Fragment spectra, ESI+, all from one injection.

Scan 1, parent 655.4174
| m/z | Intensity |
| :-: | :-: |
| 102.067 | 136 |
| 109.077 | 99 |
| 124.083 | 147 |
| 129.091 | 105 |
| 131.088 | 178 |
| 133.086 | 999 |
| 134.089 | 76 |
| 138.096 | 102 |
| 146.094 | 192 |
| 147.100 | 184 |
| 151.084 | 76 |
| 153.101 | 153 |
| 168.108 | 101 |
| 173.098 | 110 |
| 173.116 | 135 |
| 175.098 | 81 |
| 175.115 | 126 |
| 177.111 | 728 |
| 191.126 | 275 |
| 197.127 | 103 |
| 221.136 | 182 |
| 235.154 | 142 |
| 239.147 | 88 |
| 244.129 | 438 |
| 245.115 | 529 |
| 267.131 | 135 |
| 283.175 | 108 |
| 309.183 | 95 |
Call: Low-mass fragments fit 133.086 C6H13O3+, 129.091 C7H13O2+. Eluted at 405 s.

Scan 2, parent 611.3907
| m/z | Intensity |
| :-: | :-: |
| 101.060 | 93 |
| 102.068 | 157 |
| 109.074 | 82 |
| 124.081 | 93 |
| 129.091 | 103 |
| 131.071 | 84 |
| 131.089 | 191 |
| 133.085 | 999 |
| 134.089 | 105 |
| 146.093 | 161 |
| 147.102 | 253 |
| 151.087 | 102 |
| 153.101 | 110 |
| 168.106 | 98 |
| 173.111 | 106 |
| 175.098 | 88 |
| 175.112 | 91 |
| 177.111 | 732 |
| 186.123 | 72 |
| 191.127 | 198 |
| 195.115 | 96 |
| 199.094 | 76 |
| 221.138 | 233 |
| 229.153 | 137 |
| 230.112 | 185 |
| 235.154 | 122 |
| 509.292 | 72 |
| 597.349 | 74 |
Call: Low-mass fragments fit 147.102 C7H15O3+, 129.091 C7H13O2+, 101.060 C5H9O2+. Eluted at 406 s.

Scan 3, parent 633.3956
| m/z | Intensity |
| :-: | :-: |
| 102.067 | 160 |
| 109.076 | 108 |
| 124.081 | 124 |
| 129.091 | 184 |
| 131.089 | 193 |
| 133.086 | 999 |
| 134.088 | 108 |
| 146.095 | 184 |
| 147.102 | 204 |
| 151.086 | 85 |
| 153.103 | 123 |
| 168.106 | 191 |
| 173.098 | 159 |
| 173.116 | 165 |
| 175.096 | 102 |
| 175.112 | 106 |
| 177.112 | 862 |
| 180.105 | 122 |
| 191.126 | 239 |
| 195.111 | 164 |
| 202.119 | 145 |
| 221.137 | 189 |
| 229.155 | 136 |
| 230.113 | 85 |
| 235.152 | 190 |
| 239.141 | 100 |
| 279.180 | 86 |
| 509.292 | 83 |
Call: Low-mass fragments fit 151.086 C8H11N2O+, 147.102 C7H15O3+, 133.086 C6H13O3+, 109.076 C6H9N2+. Eluted at 406 s.

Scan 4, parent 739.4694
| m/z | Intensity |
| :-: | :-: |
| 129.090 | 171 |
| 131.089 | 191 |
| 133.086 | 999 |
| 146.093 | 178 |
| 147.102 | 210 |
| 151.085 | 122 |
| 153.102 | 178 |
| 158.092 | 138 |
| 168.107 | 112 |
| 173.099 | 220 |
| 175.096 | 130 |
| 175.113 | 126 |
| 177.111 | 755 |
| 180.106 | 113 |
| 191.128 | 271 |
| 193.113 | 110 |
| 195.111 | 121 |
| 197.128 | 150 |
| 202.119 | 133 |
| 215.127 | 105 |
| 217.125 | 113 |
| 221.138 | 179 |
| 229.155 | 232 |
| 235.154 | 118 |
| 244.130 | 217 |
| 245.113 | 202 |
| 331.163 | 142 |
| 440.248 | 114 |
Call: Low-mass fragments fit 147.102 C7H15O3+. Eluted at 410 s.

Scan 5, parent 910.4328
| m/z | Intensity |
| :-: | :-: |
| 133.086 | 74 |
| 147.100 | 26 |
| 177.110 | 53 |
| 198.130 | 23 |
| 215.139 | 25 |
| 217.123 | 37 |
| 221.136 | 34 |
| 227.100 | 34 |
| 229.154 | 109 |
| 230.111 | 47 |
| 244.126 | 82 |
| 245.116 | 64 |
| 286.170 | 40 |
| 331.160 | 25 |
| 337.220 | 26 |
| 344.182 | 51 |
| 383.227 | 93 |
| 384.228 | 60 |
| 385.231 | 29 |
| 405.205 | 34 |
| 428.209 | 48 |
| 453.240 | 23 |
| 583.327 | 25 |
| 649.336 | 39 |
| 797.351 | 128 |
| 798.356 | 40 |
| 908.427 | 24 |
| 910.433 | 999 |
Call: Low-mass fragments fit 133.086 C6H13O3+. Eluted at 411 s.

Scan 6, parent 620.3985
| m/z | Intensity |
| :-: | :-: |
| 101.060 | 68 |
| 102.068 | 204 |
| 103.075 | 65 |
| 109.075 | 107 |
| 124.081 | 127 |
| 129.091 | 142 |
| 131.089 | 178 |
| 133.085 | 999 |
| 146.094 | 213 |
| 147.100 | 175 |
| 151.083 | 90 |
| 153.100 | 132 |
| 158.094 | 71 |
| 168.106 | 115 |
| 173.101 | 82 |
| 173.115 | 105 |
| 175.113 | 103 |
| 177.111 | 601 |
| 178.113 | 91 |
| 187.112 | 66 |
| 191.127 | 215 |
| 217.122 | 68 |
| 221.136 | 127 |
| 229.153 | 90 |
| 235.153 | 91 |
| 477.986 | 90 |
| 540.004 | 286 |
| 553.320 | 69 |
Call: Low-mass fragments fit 109.075 C6H9N2+, 103.075 C5H11O2+, 101.060 C5H9O2+. Eluted at 416 s.

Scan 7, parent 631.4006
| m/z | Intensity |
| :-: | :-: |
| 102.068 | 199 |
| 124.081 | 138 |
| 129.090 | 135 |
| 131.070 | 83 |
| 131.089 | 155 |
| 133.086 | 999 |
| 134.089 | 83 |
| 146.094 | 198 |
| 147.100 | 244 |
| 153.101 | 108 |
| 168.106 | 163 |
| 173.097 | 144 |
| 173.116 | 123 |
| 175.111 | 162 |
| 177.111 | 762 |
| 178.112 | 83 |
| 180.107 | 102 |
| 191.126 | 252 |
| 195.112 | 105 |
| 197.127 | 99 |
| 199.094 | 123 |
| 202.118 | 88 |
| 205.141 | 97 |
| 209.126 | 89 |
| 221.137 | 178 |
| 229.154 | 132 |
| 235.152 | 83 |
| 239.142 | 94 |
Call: No confident match or formula. Eluted at 416 s.

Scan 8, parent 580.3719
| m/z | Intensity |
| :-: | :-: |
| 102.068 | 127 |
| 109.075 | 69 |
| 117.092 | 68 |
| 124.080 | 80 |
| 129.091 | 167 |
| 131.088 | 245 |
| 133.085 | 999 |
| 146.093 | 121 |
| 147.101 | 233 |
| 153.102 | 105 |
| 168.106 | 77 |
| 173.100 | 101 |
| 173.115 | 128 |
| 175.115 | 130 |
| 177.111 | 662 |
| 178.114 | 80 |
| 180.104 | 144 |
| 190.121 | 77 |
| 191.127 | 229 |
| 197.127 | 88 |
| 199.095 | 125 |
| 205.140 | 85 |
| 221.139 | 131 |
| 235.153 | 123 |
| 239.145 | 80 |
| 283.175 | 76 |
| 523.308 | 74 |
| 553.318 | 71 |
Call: Low-mass fragments fit 153.102 C8H13N2O+, 129.091 C7H13O2+, 109.075 C6H9N2+. Eluted at 418 s.

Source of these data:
MS platform: maXis
Study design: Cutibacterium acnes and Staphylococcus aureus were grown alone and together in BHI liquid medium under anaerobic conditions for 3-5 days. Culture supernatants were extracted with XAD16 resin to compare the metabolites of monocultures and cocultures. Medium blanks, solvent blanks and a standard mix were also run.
This injection: run type: medium control; method: C18 reversed phase, ESI positive, maXis Q-TOF; medium: BHI liquid medium
Dataset: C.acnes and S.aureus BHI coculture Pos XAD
